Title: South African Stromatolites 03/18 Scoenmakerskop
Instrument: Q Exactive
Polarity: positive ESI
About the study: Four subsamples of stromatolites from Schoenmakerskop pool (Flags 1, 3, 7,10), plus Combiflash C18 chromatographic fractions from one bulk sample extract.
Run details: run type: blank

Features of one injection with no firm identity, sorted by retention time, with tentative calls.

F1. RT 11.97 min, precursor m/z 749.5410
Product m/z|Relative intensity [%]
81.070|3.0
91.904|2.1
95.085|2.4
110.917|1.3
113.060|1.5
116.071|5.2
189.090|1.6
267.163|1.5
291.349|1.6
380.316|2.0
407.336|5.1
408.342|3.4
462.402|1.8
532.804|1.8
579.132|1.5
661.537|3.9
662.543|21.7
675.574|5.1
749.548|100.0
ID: Small ions: 116.071 C5H10NO2+, 95.085 C7H11+, 81.070 C6H9+. No formula scored well. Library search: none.

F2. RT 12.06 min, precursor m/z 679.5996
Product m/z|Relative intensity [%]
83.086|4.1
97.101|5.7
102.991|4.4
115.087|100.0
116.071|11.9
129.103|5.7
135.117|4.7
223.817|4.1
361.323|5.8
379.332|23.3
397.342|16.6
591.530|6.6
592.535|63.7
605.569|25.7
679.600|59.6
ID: C41H79N2O5+; most likely C41H78N2O5 as [M+H]+. No structure assigned. Likely class: Carboxylic acids and derivatives.
Structure candidates for C41H78N2O5 [M+H]+, most likely first: CCCCCCCCC=CCCCCCCCC(=O)OC(CCCCCCCCCCCCCCC)CC(=O)NC(CCCN)C(=O)O (in silico) 0.10 | CCCCCCCCC=CCCCCCCCC(=O)OC(CCCCCCCCC)CCCCCCCC(=O)NC(CCCN)C(=O)O 0.10 | not listed 0.80
Annotated peaks: 83.086 C6H11+ | 97.101 C7H13+ | 115.087 C5H11N2O+ | 116.071 C5H10NO2+ | 129.103 C6H13N2O+ | 135.117 C10H15+ | 361.323 C23H41N2O+ | 379.332 C23H43N2O2+ | 397.342 C23H45N2O3+ | 591.530 C40H67N2O+ (CH12O4 lost) | 679.600 precursor

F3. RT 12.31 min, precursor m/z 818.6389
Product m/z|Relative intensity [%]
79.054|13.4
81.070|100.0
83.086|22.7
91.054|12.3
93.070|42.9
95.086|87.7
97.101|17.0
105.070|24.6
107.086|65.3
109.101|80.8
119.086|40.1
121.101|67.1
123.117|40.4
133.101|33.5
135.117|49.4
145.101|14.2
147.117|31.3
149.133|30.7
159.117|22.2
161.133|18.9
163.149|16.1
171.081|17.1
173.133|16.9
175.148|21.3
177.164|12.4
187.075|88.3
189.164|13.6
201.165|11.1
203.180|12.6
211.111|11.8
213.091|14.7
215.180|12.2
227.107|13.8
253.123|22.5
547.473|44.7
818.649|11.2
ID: Small ions: 173.133 C13H17+, 163.149 C12H19+, 161.133 C12H17+, 159.117 C12H15+, 149.133 C11H17+, 147.117 C11H15+, 145.101 C11H13+, 135.117 C10H15+, 133.101 C10H13+, 123.117 C9H15+, 121.101 C9H13+, 119.086 C9H11+, 109.101 C8H13+, 107.086 C8H11+, 105.070 C8H9+, 97.101 C7H13+, 95.086 C7H11+, 93.070 C7H9+, 91.054 C7H7+, 83.086 C6H11+, 81.070 C6H9+, 79.054 C6H7+. No formula scored well. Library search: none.

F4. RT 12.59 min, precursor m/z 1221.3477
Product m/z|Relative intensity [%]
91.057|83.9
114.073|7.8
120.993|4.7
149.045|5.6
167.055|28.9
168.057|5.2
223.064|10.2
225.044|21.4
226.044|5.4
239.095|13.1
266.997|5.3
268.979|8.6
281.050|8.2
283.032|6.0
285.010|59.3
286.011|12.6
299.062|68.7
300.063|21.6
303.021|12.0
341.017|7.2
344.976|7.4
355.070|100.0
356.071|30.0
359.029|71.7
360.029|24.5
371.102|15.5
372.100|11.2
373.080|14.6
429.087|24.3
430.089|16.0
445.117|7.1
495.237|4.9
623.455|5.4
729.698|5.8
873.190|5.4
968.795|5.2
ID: Likely siloxane background ion.

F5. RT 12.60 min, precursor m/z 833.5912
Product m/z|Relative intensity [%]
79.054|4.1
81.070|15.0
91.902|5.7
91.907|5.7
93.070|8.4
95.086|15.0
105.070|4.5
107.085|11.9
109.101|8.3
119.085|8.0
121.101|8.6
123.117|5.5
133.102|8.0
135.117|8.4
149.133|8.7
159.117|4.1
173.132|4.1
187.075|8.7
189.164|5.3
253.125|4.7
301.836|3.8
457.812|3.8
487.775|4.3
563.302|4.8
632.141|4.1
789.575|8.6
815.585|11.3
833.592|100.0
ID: Precursor loses H2O to 815.585. Small ions: 159.117 C12H15+, 149.133 C11H17+, 135.117 C10H15+, 133.102 C10H13+, 123.117 C9H15+, 119.085 C9H11+, 109.101 C8H13+, 107.085 C8H11+, 105.070 C8H9+, 95.086 C7H11+, 93.070 C7H9+, 81.070 C6H9+, 79.054 C6H7+. No formula scored well. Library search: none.

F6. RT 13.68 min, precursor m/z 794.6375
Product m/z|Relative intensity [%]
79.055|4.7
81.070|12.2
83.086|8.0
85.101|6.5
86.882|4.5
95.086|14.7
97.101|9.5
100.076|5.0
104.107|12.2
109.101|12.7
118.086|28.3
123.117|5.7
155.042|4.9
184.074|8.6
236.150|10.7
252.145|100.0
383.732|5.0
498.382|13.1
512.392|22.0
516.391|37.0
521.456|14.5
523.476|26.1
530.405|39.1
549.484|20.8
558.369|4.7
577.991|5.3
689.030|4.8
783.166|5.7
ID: Small ions: 123.117 C9H15+, 118.086 C5H12NO2+, 109.101 C8H13+, 104.107 C5H14NO+, 97.101 C7H13+, 95.086 C7H11+, 85.101 C6H13+, 83.086 C6H11+, 81.070 C6H9+. No formula scored well. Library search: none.

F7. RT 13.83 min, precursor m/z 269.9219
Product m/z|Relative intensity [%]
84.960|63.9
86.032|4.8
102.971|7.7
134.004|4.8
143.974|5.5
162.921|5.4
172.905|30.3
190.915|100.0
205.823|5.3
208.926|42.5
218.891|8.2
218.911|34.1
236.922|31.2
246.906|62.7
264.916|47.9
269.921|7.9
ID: Likely inorganic or metal-containing ion.
